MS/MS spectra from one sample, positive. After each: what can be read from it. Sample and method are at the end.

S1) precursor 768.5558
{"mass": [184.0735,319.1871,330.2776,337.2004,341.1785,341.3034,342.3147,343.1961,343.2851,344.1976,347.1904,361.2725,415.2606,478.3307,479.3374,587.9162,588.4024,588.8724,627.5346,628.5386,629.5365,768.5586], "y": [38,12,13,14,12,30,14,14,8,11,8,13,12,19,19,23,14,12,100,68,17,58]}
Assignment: Ion formula probably C43H79NO8P+. (p = 0.82). It comes off at 380 s.
Fragment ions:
m/z 768.5586 C43H79NO8P+ (precursor)
m/z 628.5386 C37H75NO4P+
m/z 627.5346 C41H71O4+
m/z 588.4024 C31H59NO7P+
m/z 478.3307 C24H49NO6P+
m/z 361.2725 C23H37O3+
m/z 343.2851 C20H39O4+
m/z 342.3147 C24H40N+
m/z 341.3034 C21H41O3+
m/z 337.2004 C19H29O5+
m/z 330.2776 C22H36NO+
m/z 319.1871 C19H27O4+
m/z 184.0735 C5H15NO4P+

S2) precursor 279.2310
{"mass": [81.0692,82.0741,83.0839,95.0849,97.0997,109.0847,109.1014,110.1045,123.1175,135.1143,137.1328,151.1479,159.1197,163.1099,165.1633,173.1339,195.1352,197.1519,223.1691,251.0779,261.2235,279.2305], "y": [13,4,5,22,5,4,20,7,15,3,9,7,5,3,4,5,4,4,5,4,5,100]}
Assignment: A weak lead: FA 18:3, C18H30O2, [M+H]+. (p = 0.53). It comes off at 382 s.
Fragment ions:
m/z 279.2305 C18H31O2+ (precursor)
m/z 223.1691 C14H23O2+ (loss of C4H8)
m/z 197.1519 C12H21O2+ (loss of C6H10)
m/z 165.1633 C12H21+
m/z 151.1479 C11H19+
m/z 137.1328 C10H17+
m/z 123.1175 C9H15+
m/z 109.1014 C8H13+
m/z 97.0997 C7H13+
m/z 95.0849 C7H11+
m/z 81.0692 C6H9+

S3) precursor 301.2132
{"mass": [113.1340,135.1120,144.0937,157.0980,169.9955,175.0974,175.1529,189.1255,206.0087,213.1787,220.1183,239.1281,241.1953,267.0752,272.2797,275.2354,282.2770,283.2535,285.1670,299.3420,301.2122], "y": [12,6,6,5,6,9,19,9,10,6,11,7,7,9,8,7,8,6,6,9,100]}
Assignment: The ion is C18H30NaO2+. This ion alone may not settle the call. It comes off at 382 s.

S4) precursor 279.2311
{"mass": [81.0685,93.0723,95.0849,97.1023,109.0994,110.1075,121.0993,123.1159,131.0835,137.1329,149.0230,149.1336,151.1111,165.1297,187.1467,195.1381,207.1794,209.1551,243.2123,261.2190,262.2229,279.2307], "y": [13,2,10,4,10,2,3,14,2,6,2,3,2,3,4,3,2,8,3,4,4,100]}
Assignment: Likely formula C18H30O2 ([M+H]+, ion C18H31O2+). (p = 0.73). It comes off at 383 s.
Fragment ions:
m/z 279.2307 C18H31O2+ (precursor)
m/z 261.2190 C18H29O+ (loss of H2O)
m/z 243.2123 C18H27+ (loss of 2 H2O)
m/z 195.1381 C12H19O2+ (loss of C6H12)
m/z 151.1111 C10H15O+
m/z 137.1329 C10H17+
m/z 123.1159 C9H15+
m/z 97.1023 C7H13+
m/z 95.0849 C7H11+
m/z 81.0685 C6H9+

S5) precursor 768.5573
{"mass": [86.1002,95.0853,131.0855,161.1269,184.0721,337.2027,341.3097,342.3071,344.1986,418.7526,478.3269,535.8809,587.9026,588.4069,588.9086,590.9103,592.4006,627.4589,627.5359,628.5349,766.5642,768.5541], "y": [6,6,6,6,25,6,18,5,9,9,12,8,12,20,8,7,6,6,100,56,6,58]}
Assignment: Ion formula probably C43H79NO8P+. (p = 0.83). It comes off at 385 s.
Fragment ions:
m/z 768.5541 C43H79NO8P+ (precursor)
m/z 627.5359 C41H71O4+
m/z 592.4006 C30H59NO8P+
m/z 478.3269 C24H49NO6P+
m/z 184.0721 C5H15NO4P+
m/z 131.0855 C10H11+
m/z 95.0853 C7H11+

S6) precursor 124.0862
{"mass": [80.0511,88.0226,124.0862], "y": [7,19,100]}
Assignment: The ion is C6H10N3+. This scan alone may not settle the call. It comes off at 388 s.

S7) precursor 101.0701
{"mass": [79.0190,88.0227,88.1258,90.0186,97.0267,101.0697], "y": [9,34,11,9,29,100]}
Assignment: Ion formula probably C4H9N2O+. It comes off at 389 s.

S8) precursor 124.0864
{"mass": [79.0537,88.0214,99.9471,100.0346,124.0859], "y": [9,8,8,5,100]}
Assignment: Likely formula C6H9N3 ([M+H]+, ion C6H10N3+). It comes off at 391 s.

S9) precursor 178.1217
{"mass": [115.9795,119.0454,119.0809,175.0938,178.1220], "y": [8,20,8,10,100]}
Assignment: The ion is C11H16NO+. This scan alone may not settle the call. It comes off at 391 s.

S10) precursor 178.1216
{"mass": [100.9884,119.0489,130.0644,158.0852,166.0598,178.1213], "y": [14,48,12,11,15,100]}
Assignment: Likely formula C11H15NO ([M+H]+, ion C11H16NO+). (p = 0.89). It comes off at 394 s.
Fragment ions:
m/z 178.1213 C11H16NO+ (precursor)
m/z 130.0644 C9H8N+ (loss of C2H8O)
m/z 119.0489 C8H7O+ (loss of C3H9N)

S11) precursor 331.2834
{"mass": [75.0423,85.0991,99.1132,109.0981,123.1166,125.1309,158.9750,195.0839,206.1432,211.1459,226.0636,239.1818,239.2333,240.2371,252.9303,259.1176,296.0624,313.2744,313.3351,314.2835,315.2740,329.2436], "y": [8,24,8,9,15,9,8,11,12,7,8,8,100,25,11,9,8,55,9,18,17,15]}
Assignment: Likely formula C19H38O4 ([M+H]+, ion C19H39O4+). Some main peaks are unassigned, so the spectrum may be mixed. It comes off at 396 s.

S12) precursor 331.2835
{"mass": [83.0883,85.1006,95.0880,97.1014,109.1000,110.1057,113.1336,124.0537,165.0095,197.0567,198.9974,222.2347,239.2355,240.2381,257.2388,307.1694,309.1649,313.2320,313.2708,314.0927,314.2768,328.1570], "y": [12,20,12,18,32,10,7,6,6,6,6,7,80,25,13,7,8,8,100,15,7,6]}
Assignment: Likely formula C19H38O4 ([M+H]+, ion C19H39O4+). (p = 0.84). It comes off at 397 s.
Fragment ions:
m/z 313.2708 C19H37O3+ (loss of H2O)
m/z 239.2355 C16H31O+ (loss of C3H8O3)
m/z 113.1336 C8H17+
m/z 109.1000 C8H13+
m/z 97.1014 C7H13+
m/z 85.1006 C6H13+

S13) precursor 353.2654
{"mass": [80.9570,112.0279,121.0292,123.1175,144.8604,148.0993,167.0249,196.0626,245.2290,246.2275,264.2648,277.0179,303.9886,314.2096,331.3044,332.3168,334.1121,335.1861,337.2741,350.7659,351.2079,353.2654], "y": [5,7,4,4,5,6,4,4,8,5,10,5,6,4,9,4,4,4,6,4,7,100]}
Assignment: Small ions: 123.1175 C9H15+. No confident formula. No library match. It comes off at 398 s.

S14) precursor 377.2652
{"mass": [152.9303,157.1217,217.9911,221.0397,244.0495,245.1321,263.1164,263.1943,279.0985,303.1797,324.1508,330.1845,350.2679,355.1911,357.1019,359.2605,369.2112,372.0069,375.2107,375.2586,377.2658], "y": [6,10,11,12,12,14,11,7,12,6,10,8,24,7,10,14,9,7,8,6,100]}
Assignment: The ion is C21H38NaO4+. This ion alone may not settle the call. Some main peaks are unassigned, so the spectrum may be mixed. It comes off at 399 s.

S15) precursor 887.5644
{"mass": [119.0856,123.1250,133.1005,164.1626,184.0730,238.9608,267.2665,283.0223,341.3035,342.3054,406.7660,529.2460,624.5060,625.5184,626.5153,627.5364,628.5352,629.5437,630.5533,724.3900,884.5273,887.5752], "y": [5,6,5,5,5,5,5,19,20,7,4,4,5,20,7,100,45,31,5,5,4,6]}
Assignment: A weak lead: PI 38:4, C47H83O13P, [M+H]+. (p = 0.58). It comes off at 400 s.
Fragment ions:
m/z 627.5364 C41H71O4+
m/z 341.3035 C21H41O3+
m/z 267.2665 C18H35O+
m/z 133.1005 C10H13+
m/z 119.0856 C9H11+

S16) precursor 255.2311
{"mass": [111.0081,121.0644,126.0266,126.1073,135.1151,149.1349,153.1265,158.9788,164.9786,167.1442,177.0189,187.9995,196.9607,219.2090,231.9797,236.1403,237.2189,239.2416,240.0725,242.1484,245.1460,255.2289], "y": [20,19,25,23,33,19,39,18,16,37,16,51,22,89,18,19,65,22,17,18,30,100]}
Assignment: Precursor loses 2 H2O to 219.2090. No confident formula. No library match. It comes off at 400 s.

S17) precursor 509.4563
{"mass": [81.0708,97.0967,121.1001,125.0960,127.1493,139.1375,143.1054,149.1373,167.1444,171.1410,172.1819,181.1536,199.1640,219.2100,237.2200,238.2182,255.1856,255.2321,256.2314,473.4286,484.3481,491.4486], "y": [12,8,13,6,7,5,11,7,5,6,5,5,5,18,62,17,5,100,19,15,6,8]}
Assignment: Ion formula probably C32H61O4+. This scan alone may not settle the call. (p = 0.88). It comes off at 403 s.
Fragment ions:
m/z 491.4486 C32H59O3+ (loss of H2O)
m/z 255.2321 C16H31O2+
m/z 237.2200 C16H29O+
m/z 219.2100 C16H27+
m/z 143.1054 C8H15O2+
m/z 125.0960 C8H13O+
m/z 121.1001 C9H13+
m/z 81.0708 C6H9+

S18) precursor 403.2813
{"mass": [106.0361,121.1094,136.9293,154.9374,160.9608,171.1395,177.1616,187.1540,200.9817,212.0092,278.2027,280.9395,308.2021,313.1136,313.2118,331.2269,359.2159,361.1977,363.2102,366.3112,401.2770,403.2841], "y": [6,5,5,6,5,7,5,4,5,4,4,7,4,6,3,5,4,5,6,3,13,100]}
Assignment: Ion formula probably C25H39O4+. This scan alone may not settle the call. It comes off at 404 s.

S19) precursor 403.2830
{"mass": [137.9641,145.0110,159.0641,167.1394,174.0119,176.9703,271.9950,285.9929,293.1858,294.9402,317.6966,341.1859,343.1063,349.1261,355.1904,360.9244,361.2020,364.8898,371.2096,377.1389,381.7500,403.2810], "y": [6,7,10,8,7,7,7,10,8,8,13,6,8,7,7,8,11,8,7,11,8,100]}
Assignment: Ion formula probably C25H39O4+. This scan alone may not settle the call. It comes off at 405 s.

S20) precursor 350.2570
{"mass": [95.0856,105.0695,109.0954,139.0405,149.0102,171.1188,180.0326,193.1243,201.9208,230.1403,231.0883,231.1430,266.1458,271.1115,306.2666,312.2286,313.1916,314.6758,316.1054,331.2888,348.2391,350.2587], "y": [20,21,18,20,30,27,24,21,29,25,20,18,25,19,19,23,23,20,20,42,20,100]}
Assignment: Precursor loses CO2 to 306.2666. Small ions: 105.0695 C8H9+, 95.0856 C7H11+. No confident formula. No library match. It comes off at 411 s.

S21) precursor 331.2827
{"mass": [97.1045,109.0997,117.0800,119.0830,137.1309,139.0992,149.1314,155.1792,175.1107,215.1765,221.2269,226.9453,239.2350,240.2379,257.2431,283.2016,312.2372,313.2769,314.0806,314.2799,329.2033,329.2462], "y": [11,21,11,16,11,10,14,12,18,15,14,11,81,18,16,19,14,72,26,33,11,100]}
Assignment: The ion is C19H39O4+. It comes off at 411 s.

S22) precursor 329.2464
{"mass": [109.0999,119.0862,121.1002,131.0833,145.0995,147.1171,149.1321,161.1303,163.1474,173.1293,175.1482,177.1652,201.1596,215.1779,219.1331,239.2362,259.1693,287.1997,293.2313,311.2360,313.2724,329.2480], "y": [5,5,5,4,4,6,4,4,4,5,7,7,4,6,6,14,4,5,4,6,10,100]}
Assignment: The ion is C22H33O2+. (p = 1.00). It comes off at 412 s.
Fragment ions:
m/z 329.2480 C22H33O2+ (precursor)
m/z 311.2360 C22H31O+ (loss of H2O)
m/z 287.1997 C19H27O2+ (loss of C3H6)
m/z 259.1693 C17H23O2+ (loss of C5H10)
m/z 215.1779 C16H23+
m/z 175.1482 C13H19+
m/z 163.1474 C12H19+
m/z 149.1321 C11H17+
m/z 147.1171 C11H15+
m/z 145.0995 C11H13+
m/z 121.1002 C9H13+
m/z 119.0862 C9H11+
m/z 109.0999 C8H13+

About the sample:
Source: Mus musculus
Instrument: maXis
Study: CalTech murine model autism study
Keywords: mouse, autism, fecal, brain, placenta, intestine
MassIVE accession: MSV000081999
